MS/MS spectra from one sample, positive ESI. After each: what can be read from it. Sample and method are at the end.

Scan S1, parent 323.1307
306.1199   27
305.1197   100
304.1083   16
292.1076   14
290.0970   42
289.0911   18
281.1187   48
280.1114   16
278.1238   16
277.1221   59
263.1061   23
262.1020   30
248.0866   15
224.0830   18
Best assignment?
Tentative composition C20H19O4+. Confidence 0.59. Elutes at 3.7 min.
Fragment ions: 263.1061 = C18H15O2+ loss of C2H4O2; 277.1221 = C19H17O2+ loss of CH2O2; 281.1187 = C18H17O3+ loss of C2H2O; 305.1197 = C20H17O3+ loss of H2O

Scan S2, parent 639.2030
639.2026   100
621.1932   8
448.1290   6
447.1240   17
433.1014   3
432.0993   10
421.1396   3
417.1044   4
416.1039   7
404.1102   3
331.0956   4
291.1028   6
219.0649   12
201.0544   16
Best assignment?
Losses from the precursor: H2O to 621.1932. Ranked ion formulas (unconfirmed): C35H31N2O10+ (score 0.13, explains 96%); C28H35N2O15+ (score 0.11, explains 96%). Elutes at 4.0 min.

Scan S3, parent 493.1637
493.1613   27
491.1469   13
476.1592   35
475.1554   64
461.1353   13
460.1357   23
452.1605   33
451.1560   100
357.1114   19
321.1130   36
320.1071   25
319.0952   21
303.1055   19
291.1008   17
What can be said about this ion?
Losses from the precursor: CH4O to 461.1353. Ranked ion formulas (unconfirmed): C19H29N2O13+ (score 0.22, explains 90%). Elutes at 4.1 min.

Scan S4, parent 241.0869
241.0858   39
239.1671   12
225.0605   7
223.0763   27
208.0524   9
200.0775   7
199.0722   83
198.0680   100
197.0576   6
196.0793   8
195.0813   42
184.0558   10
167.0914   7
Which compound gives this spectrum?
C15H13O3+; most likely C15H12O3 as [M+H]+. No structure assigned. Confidence 0.85. Elutes at 4.1 min.
Fragment ions: 195.0813 = C14H11O+ loss of CH2O2; 197.0576 = C13H9O2+ loss of C2H4O; 223.0763 = C15H11O2+ loss of H2O; 241.0858 = C15H13O3+ precursor

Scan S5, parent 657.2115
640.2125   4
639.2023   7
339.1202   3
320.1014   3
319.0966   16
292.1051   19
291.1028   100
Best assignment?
Ranked ion formulas (unconfirmed): C35H33N2O11+ (score 0.24, explains 100%). Elutes at 4.1 min.

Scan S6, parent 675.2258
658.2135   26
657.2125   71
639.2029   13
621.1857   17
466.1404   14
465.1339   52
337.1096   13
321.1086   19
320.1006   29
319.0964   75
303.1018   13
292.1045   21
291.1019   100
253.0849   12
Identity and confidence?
Losses from the precursor: H2O to 657.2125, 2 H2O to 639.2029, 3 H2O to 621.1857. Ranked ion formulas (unconfirmed): C28H39N2O17+ (score 0.18, explains 97%). Elutes at 4.1 min.

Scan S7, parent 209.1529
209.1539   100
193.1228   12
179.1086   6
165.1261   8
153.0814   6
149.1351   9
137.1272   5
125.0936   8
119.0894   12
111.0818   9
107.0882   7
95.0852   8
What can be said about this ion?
Tentative composition C13H21O2+. A better scan would help confirm this. Elutes at 4.2 min.

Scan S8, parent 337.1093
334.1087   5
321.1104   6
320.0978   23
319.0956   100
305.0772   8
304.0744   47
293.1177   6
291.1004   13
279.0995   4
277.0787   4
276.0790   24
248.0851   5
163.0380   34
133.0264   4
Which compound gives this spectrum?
C20H17O5+; most likely C20H16O5 as [M+H]+. No structure assigned. Confidence 0.83. Elutes at 4.3 min.
Fragment ions: 163.0380 = C9H7O3+; 293.1177 = C19H17O3+ loss of CO2; 319.0956 = C20H15O4+ loss of H2O

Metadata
Source: Streptomyces sp. QL37
Acquired on: microTOF LC
Preparation in this study: Culture extracts diluted 1:10 and analysed by microTOF LC-MS; media controls diluted 1:10 or 1:100.
Medium: minimal medium (MM)
Genotype: overexpression of SARP under ermE promoter
Data set: Streptomyces species QL37 standards
Tags: standards, pure compounds
Accession: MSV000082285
